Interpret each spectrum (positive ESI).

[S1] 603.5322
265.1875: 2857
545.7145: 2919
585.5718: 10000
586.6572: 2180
Likely inorganic or metal-containing ion. Confidence 0.65. Retention 3817 s.

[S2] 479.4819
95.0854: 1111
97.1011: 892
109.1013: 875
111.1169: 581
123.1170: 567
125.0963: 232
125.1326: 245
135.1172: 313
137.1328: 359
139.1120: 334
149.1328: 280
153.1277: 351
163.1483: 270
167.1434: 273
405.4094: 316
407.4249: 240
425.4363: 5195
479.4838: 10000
Best ion formula, uncertain: C32H63O2+. Confidence 0.58. Retention 3825 s.
Fragment ions: m/z 95.0854 C7H11+; m/z 97.1011 C7H13+; m/z 109.1013 C8H13+; m/z 111.1169 C8H15+; m/z 123.1170 C9H15+; m/z 125.0963 C8H13O+; m/z 125.1326 C9H17+; m/z 135.1172 C10H15+; m/z 137.1328 C10H17+; m/z 139.1120 C9H15O+; m/z 149.1328 C11H17+; m/z 153.1277 C10H17O+; m/z 163.1483 C12H19+; m/z 167.1434 C11H19O+; m/z 405.4094 C28H53O+ loss of C4H10O; m/z 407.4249 C28H55O+ loss of C4H8O; m/z 425.4363 C28H57O2+ loss of C4H6; m/z 479.4838 precursor

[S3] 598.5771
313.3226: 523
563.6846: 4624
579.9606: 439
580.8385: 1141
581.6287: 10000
Best ion formula, uncertain: C37H76NO4+. This scan alone may not settle the call. Some main peaks are unassigned, so the spectrum may be mixed. Retention 3836 s.

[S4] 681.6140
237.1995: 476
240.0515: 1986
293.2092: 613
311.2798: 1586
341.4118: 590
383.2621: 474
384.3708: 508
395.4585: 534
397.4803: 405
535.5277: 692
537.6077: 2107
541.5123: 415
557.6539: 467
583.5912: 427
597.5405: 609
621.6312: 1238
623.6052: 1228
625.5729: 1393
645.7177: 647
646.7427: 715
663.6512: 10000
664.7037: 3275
Likely inorganic or metal-containing ion. Confidence 0.65. Retention 3823 s.

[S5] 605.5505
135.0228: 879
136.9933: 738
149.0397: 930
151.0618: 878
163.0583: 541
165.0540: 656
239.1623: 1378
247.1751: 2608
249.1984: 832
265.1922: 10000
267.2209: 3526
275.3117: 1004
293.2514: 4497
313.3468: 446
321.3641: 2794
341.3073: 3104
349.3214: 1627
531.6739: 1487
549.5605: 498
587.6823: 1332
Composition C39H73O4+; not identified further. This scan alone may not settle the call. Retention 3809 s.

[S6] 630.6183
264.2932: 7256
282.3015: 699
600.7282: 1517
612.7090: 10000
Composition C42H80NO2+; not identified further. This scan alone may not settle the call. Some main peaks are unassigned, so the spectrum may be mixed. Retention 3834 s.

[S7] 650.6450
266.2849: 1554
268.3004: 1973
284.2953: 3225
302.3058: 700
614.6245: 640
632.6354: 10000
A weak lead: Cer 42:1;O2, C42H83NO3, [M+H]+. Confidence 0.67. Retention 3863 s.
Fragment ions: m/z 266.2849 C18H36N+; m/z 268.3004 C18H38N+; m/z 284.2953 C18H38NO+; m/z 302.3058 C18H40NO2+; m/z 614.6245 C42H80NO+ loss of 2 H2O; m/z 632.6354 C42H82NO2+ loss of H2O

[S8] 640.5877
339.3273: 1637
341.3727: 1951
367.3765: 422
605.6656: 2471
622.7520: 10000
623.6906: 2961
Best ion formula, uncertain: C39H78NO5+. Some main peaks are unassigned, so the spectrum may be mixed. Retention 3808 s.

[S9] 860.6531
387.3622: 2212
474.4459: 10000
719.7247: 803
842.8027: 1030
Composition C51H91NO7P+; not identified further. This scan alone may not settle the call. Confidence 0.91. Retention 3822 s.
Fragment ions: m/z 387.3622 C27H47O+

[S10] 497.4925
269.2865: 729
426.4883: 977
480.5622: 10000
Best ion formula, uncertain: C32H65O3+. This scan alone may not settle the call. Some main peaks are unassigned, so the spectrum may be mixed. Retention 3829 s.

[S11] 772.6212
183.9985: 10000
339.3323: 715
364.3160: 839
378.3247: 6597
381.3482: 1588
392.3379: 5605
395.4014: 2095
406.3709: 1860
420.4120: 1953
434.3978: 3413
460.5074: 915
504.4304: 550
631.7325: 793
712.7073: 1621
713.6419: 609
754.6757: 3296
Best ion formula, uncertain: C44H87NO7P+. Retention 3859 s.

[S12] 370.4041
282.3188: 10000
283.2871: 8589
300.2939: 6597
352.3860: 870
Composition C24H52NO+; not identified further. This scan alone may not settle the call. Retention 3832 s.

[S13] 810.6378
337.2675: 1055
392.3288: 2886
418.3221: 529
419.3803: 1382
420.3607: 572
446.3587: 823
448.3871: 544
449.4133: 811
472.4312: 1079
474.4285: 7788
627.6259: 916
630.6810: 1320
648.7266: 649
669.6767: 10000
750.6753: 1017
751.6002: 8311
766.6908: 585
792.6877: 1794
Best ion formula, uncertain: C47H89NO7P+. This ion alone may not settle the call. Retention 3843 s.

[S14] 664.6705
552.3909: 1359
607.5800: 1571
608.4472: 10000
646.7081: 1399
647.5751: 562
Likely inorganic or metal-containing ion. This scan alone may not settle the call. Confidence 0.78. Retention 3851 s.

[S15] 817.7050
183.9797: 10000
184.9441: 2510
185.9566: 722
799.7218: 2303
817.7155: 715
Best ion formula, uncertain: C47H96N2O6P+. What was isolated is the M+2 isotope of that ion. Retention 3858 s.

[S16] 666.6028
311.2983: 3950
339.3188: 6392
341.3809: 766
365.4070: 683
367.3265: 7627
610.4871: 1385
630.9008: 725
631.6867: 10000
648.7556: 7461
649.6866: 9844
Best ion formula, uncertain: C41H80NO5+. Some main peaks are unassigned, so the spectrum may be mixed. Retention 3824 s.

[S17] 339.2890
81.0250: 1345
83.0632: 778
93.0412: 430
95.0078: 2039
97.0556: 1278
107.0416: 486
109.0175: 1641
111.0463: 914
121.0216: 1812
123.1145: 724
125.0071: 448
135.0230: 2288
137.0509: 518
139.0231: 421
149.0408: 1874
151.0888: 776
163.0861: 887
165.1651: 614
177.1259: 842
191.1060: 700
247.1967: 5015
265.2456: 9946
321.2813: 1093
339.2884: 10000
Best ion formula, uncertain: C21H39O3+. This scan alone may not settle the call. Some main peaks are unassigned, so the spectrum may be mixed. Retention 3814 s.

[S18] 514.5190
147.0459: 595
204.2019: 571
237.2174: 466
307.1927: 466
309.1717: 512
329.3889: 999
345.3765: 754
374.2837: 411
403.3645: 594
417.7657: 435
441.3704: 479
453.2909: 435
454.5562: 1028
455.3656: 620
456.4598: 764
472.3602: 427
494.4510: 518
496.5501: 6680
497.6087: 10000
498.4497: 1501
Best ion formula, uncertain: C32H68NO3+. This scan alone may not settle the call. Some main peaks are unassigned, so the spectrum may be mixed. Retention 3827 s.

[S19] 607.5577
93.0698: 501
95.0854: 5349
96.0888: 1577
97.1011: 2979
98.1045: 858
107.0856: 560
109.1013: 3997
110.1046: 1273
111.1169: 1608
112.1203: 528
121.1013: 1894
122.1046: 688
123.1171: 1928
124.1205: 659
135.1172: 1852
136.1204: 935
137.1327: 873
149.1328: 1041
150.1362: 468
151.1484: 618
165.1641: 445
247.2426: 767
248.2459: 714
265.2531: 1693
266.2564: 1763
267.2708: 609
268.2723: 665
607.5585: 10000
Best ion formula, uncertain: C39H73O4+. Retention 3819 s.

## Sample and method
Sample origin: Homo sapiens
Instrument: LTQ Orbitrap Velos
Method: lipidomics, positive mode
Material: Calu-3 2B4 cells
Time: 3 hours
Treatment: icMERS-CoV infection
Project: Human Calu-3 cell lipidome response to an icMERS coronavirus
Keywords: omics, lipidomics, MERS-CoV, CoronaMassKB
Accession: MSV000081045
